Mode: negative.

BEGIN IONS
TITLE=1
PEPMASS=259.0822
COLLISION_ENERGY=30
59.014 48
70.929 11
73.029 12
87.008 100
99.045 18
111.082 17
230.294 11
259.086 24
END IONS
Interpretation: No formula scored well. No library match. The spectrum may be mixed. Retention time: 5.0 min.

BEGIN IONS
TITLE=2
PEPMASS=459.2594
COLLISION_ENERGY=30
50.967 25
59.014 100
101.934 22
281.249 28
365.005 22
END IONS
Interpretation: Tentative composition C23H39O9-. This scan alone may not settle the call. (p = 0.83) The spectrum may be mixed. Retention time: 5.0 min.
Fragment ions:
281.249 C18H33O2-
59.014 C2H3O2-

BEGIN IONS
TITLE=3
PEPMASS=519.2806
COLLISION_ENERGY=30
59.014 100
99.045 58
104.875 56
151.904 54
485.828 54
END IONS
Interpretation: Tentative composition C25H43O11-. Another ion of the same compound would help confirm this. Much of the strong signal is not assigned to this ion. Retention time: 5.0 min.

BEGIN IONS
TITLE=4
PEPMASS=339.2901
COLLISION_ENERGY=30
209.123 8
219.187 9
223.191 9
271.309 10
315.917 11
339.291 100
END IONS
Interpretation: Tentative composition C21H39O3-. This scan alone may not settle the call. The spectrum may be mixed. Retention time: 5.0 min.

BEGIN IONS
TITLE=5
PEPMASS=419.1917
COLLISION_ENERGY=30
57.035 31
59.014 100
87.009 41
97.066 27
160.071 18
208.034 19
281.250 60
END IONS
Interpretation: Tentative composition C19H31O10-. This scan alone may not settle the call. (p = 0.90) The spectrum may be mixed. Retention time: 5.0 min.
Fragment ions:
97.066 C6H9O-
87.009 C3H3O3-
59.014 C2H3O2-
57.035 C3H5O-

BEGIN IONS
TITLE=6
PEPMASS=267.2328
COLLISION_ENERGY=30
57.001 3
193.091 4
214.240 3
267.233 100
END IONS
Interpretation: Ion formula C17H31O2-; adduct and structure open. This scan alone may not settle the call. Retention time: 5.0 min.

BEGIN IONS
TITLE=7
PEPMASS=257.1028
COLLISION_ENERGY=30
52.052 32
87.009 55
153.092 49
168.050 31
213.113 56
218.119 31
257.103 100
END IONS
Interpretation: Tentative composition C12H17O6-. (p = 0.70) The spectrum may be mixed. Retention time: 5.1 min.
Fragment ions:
257.103 C12H17O6- (precursor)
213.113 C11H17O4- (CO2 lost)
153.092 C9H13O2-
87.009 C3H3O3-

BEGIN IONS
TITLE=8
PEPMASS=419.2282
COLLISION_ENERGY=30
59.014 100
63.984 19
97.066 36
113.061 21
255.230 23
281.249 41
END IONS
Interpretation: Ion formula C20H35O9-; adduct and structure open. This scan alone may not settle the call. (p = 0.92) The spectrum may be mixed. Retention time: 5.1 min.
Fragment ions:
113.061 C6H9O2-
97.066 C6H9O-
59.014 C2H3O2-

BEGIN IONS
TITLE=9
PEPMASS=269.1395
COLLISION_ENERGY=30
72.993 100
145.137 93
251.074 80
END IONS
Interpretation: Tentative composition C14H21O5-. This scan alone may not settle the call. The spectrum may be mixed. Retention time: 5.1 min.

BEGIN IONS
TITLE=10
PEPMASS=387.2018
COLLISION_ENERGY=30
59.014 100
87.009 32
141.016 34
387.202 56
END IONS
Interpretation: Tentative composition C19H31O8-. (p = 0.57) The spectrum may be mixed. Retention time: 5.1 min.
Fragment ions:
387.202 C19H31O8- (precursor)
87.009 C3H3O3-
59.014 C2H3O2-

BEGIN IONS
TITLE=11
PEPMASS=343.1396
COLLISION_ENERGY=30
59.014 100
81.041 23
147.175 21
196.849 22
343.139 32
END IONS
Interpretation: Tentative composition C16H23O8-. This scan alone may not settle the call. (p = 0.88) The spectrum may be mixed. Retention time: 5.1 min.
Fragment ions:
343.139 C16H23O8- (precursor)
59.014 C2H3O2-

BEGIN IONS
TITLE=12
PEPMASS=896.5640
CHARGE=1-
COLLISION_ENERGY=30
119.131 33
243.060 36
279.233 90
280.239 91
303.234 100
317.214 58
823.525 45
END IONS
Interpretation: Tentative composition C48H83NO12P-. This scan alone may not settle the call. (p = 0.70). Retention time: 5.1 min.
Fragment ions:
317.214 C23H27N-•
303.234 C20H31O2-
279.233 C18H31O2-

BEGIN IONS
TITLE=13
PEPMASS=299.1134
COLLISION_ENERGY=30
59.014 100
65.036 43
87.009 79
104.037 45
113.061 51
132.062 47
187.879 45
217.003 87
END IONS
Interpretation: Tentative composition C14H19O7-. This scan alone may not settle the call. The spectrum may be mixed. Retention time: 5.1 min.

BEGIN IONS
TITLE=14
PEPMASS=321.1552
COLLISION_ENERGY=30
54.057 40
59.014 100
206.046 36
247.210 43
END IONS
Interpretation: Tentative composition C14H25O8-. Much of the strong signal is not assigned to this ion. Retention time: 5.1 min.

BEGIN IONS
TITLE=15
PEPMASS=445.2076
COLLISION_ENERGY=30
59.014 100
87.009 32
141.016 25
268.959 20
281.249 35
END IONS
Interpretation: Tentative composition C21H33O10-. Another ion of the same compound would help confirm this. (p = 0.89) The spectrum may be mixed. Retention time: 5.1 min.
Fragment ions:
87.009 C3H3O3-
59.014 C2H3O2-

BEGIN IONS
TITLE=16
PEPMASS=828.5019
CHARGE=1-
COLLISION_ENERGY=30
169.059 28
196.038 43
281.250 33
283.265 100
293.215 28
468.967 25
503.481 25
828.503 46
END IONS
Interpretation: Ion formula C43H75NO12P-; adduct and structure open. This scan alone may not settle the call. (p = 0.93). Retention time: 5.1 min.
Fragment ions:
828.503 C43H75NO12P- (precursor)
293.215 C21H27N-•
283.265 C18H35O2-
196.038 C5H11NO5P-

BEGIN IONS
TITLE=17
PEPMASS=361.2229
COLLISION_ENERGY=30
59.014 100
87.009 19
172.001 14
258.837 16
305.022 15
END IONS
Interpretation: Tentative composition C18H33O7-. (p = 0.83) The spectrum may be mixed. Retention time: 5.1 min.
Fragment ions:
87.009 C3H3O3-
59.014 C2H3O2-

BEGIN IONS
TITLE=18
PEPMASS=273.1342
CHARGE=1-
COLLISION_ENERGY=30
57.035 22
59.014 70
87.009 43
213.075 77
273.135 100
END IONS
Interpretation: Ion formula C13H21O6-; adduct and structure open. (p = 1.00). Retention time: 5.1 min.
Fragment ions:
273.135 C13H21O6- (precursor)
87.009 C3H3O3-
59.014 C2H3O2-
57.035 C3H5O-

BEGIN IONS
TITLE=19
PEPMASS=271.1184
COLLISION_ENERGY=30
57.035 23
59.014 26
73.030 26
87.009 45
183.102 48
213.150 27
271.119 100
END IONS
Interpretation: Tentative composition C13H19O6-. (p = 0.62). Retention time: 5.1 min.
Fragment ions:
271.119 C13H19O6- (precursor)
183.102 C10H15O3- (C3H4O3 lost)
87.009 C3H3O3-
73.030 C3H5O2-
59.014 C2H3O2-
57.035 C3H5O-

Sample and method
Organism: Caenorhabditis elegans
MS platform: Thermo Orbitrap ID-X Tribrid
Study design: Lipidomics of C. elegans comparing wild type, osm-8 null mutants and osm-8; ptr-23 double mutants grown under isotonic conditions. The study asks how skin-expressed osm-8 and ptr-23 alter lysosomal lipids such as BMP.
Run details: material: whole worms (day 1 adults); medium: NGM plates with OP50, 51 mM NaCl; genotype: wild type; time: day 1 adult; method: negative mode lipidomics, C18
Study: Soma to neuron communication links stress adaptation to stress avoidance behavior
